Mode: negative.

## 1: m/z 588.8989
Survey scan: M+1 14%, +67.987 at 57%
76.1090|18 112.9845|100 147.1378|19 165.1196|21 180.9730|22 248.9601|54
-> Reads as inorganic or metal-containing ion. (p = 0.80). Retention time: 21.3 min. Energy setting: 25.

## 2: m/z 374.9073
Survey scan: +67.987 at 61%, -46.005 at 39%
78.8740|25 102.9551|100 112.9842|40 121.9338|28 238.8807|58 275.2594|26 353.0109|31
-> Tentative composition C12H5Cl2N2O4S2-. A better scan would help confirm this. (p = 0.70). Retention time: 21.6 min. Energy setting: 25.

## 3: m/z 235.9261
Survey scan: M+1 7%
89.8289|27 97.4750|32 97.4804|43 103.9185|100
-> Reads as inorganic or metal-containing ion. A better scan would help confirm this. (p = 0.78). Retention time: 21.5 min. Energy setting: 25.

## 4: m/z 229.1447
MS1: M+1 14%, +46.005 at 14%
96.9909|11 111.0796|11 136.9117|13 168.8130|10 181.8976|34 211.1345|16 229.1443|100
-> Ion formula C12H21O4-; adduct and structure open. Retention time: 21.4 min. Energy setting: 25.

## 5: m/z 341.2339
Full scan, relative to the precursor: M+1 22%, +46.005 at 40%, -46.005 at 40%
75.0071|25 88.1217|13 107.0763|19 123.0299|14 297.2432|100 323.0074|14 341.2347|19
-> Tentative composition C19H33O5-. A better scan would help confirm this. (p = 0.86). Retention time: 21.5 min. Energy setting: 25.
Fragment ions: 341.2347: precursor; 297.2432: C18H33O3- (loss of CO2); 123.0299: C3H7O5-

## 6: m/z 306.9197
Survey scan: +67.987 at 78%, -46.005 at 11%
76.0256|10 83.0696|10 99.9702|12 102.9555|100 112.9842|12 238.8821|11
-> Reads as inorganic or metal-containing ion. A better scan would help confirm this. (p = 0.78). Retention time: 21.6 min. Energy setting: 25.

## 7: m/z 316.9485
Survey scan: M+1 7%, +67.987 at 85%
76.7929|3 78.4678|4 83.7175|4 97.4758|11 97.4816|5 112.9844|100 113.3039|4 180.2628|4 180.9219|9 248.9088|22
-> Reads as inorganic or metal-containing ion. (p = 0.80). Retention time: 21.5 min. Energy setting: 25.

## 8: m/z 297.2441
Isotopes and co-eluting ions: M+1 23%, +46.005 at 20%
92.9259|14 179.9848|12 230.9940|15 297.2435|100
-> Tentative composition C18H33O3-. Possibly formed in the source. Retention time: 21.4 min. Energy setting: 25.

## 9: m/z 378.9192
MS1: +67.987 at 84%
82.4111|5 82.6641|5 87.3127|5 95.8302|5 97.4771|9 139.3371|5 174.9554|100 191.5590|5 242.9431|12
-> Reads as inorganic or metal-containing ion. (p = 0.80). Retention time: 21.4 min. Energy setting: 25.

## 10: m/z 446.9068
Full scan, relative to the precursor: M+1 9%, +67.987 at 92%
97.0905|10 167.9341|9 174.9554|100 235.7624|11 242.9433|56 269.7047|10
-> Reads as inorganic or metal-containing ion. (p = 0.65). Retention time: 21.6 min. Energy setting: 25.

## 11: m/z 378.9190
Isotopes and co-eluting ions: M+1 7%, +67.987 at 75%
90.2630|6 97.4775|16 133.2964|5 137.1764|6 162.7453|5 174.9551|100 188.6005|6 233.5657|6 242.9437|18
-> Reads as inorganic or metal-containing ion. A better scan would help confirm this. (p = 0.78). Retention time: 21.5 min. Energy setting: 25.

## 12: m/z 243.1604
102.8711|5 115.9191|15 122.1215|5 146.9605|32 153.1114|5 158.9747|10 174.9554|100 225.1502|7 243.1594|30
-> Tentative composition C13H23O4-. Much of the strong signal is not assigned to this ion. The spectrum may be mixed. Retention time: 21.4 min. Energy setting: 25.

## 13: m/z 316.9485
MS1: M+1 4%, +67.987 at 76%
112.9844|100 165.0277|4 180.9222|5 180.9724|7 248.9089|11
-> Reads as inorganic or metal-containing ion. (p = 0.80). Retention time: 21.6 min. Energy setting: 25.

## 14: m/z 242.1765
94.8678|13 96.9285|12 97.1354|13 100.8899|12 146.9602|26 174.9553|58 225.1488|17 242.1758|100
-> Tentative composition C13H24NO3-. A better scan would help confirm this. Much of the strong signal is not assigned to this ion. Retention time: 21.3 min. Energy setting: 25.

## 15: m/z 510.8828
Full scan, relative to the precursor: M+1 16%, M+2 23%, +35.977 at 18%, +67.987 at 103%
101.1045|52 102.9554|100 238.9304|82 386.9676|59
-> Reads as inorganic or metal-containing ion. (p = 0.65). Retention time: 21.5 min. Energy setting: 25.

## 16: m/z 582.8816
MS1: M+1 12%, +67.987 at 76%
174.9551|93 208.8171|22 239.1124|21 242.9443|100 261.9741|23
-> Reads as inorganic or metal-containing ion. (p = 0.65). Retention time: 21.5 min. Energy setting: 25.

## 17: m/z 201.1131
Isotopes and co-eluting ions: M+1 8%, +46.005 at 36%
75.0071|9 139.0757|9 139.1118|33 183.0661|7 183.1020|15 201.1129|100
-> Ion C10H17O4-, likely [M-H]- of C10H18O4; structure open. A better scan would help confirm this. (p = 0.85). Retention time: 21.2 min. Energy setting: 25.
Fragment ions: 201.1129: precursor; 183.1020: C10H15O3- (loss of H2O); 139.1118: C9H15O- (loss of CH2O3); 139.0757: C8H11O2- (loss of C2H6O2)
Structure candidates for C10H18O4 [M-H]-, most likely first: 36% Sebacic acid, O=C(O)CCCCCCCCC(=O)O; 64% not listed

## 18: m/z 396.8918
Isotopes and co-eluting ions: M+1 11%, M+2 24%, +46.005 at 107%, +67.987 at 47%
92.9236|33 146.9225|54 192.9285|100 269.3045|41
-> Reads as inorganic or metal-containing ion. (p = 0.65). Retention time: 21.3 min. Energy setting: 25.

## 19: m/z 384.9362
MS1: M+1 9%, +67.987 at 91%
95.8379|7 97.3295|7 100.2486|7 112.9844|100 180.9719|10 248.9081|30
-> Reads as salt cluster ion (C6O6F9Na2-). (p = 0.94). Retention time: 21.5 min. Energy setting: 25.

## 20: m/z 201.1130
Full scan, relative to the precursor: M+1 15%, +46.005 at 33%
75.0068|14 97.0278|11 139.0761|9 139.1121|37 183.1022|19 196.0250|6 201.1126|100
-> Tentatively Sebacic acid, O=C(O)CCCCCCCCC(=O)O (C10H18O4, [M-H]-). (p = 0.54). Retention time: 21.6 min. Energy setting: 25.
Fragment ions: 201.1126: precursor; 183.1022: C10H15O3- (loss of H2O); 139.1121: C9H15O- (loss of CH2O3); 139.0761: C8H11O2- (loss of C2H6O2)
Structure candidates for C10H18O4 [M-H]-, most likely first: 54% Sebacic acid, O=C(O)CCCCCCCCC(=O)O; 46% not listed

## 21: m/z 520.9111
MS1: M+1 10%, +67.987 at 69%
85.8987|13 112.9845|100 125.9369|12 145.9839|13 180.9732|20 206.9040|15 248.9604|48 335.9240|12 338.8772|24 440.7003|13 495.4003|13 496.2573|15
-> Reads as inorganic or metal-containing ion. (p = 0.80). Retention time: 21.6 min. Energy setting: 25.

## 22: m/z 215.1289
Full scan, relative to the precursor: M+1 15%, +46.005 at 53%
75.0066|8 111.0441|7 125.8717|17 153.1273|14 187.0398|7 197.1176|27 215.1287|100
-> Ion C11H19O4-, likely [M-H]- of C11H20O4; structure open. Retention time: 21.6 min. Energy setting: 25.

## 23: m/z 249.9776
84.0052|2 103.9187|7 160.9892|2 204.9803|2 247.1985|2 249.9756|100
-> Reads as inorganic or metal-containing ion. A better scan would help confirm this. (p = 0.78). Retention time: 21.3 min. Energy setting: 25.

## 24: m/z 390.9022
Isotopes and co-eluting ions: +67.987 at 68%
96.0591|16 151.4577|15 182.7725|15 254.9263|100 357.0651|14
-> Reads as salt cluster ion (C2H7N2O13Na2K2-). A better scan would help confirm this. (p = 0.95). Retention time: 21.6 min. Energy setting: 25.

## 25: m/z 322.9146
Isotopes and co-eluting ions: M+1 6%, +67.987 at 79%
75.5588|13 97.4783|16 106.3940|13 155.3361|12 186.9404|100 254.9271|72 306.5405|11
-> Reads as salt cluster ion (C2H6O7F3Na2K2-). (p = 0.97). Retention time: 21.3 min. Energy setting: 25.

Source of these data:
MS platform: Thermo Q Exactive Orbitrap
Study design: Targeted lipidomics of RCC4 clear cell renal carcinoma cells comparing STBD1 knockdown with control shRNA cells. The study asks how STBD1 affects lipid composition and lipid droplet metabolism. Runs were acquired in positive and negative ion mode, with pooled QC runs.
Preparation in this study: Cell pellets extracted with methanol-chloroform, organic phase dried and reconstituted in 50% isopropanol/acetonitrile; reversed-phase C18 UPLC (CSH), Q Exactive Orbitrap, DDA, positive and negative modes.
Method: negative ion mode
Run type: pooled QC
Run details: sample source: Renal cancer cells (RCC4) Factor Value[Ion; chromatography: Reversed phase; ACQUITY UPLC CSH C18 (150 x 2.1mm,1.7um)
Study: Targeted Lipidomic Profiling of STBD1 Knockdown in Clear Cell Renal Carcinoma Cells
